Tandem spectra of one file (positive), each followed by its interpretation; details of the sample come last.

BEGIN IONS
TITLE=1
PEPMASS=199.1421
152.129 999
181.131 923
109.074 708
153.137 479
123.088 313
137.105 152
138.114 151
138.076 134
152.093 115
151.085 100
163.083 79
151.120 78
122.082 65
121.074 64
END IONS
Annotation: Ion C10H19N2O2+, likely [M+H]+ of C10H18N2O2; structure open. Estimated probability 0.81. tR 26 s.
Fragment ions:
- m/z 181.131 C10H17N2O+ (loss of H2O)
- m/z 153.137 C9H17N2+ (loss of CH2O2)
- m/z 152.093 C8H12N2O+•
- m/z 151.120 C9H15N2+ (loss of CH4O2)
- m/z 151.085 C8H11N2O+ (loss of C2H8O)
- m/z 137.105 C8H13N2+ (loss of C2H6O2)
- m/z 121.074 C7H9N2+ (loss of C3H10O2)

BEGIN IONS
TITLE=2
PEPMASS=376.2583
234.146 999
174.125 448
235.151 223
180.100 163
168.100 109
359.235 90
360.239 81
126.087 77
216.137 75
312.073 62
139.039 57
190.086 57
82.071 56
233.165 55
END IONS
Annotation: Formula candidates: C21H34N3O3+ (score 0.91, explains 42%). The first would be C21H33N3O3 as [M+H]+. If C21H34N3O3+: fragment formulas: 234.146 C14H20NO2+, 216.137 C14H18NO+, 180.100 C10H14NO2+, 174.125 C12H16N+, 168.100 C9H14NO2+. tR 223 s.

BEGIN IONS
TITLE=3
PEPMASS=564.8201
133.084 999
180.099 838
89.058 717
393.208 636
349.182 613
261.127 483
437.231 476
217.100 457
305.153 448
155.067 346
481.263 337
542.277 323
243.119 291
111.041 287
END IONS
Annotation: Small ions: 89.058 C4H9O2+. Often a marker: 89.058 (polyethylene glycol unit); isomers are possible. tR 224 s.

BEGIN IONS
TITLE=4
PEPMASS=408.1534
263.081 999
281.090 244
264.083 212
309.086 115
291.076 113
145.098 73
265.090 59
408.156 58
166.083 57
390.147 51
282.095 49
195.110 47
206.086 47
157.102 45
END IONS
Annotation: Ion C22H22N3O5+, likely [M+H]+ of C22H21N3O5; structure open. tR 306 s.

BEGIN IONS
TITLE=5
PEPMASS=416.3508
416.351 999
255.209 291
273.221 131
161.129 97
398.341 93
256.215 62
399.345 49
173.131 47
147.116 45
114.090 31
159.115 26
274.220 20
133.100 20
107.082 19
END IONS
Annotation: The ion is C27H46NO2+. This scan alone may not settle the call. tR 329 s.

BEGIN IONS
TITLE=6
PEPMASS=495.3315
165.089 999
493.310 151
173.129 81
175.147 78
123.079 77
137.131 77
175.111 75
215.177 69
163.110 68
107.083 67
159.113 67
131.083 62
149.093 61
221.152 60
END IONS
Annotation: Small ions: 163.110 C11H15O+, 137.131 C10H17+, 107.083 C8H11+. tR 344 s.

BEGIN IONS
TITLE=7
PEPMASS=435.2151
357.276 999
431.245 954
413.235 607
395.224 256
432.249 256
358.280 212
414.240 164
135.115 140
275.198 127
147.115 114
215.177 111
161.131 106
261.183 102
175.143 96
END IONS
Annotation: Small ions: 161.131 C12H17+, 147.115 C11H15+, 135.115 C10H15+. tR 353 s.

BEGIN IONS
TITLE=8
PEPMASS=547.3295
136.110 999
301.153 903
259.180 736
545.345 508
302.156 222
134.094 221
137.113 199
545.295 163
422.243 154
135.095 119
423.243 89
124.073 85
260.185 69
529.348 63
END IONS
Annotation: Small ions: 136.110 C9H14N+, 134.094 C9H12N+. tR 364 s.

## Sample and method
Source: Homo sapiens
MS platform: maXis
Preparation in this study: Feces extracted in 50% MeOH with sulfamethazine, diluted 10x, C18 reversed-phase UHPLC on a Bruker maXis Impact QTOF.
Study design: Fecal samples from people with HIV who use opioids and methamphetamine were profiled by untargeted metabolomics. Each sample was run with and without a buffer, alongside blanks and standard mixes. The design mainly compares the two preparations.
Run details: treatment: no buffer; material: feces; method: C18 RP-UHPLC, Bruker maXis Impact; clinical group: HIV infection with opioid and methamphetamine addiction; extract: 50% methanol
Title: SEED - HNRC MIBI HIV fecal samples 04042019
Tags: CMI, SEED, HIV, fecal, Human
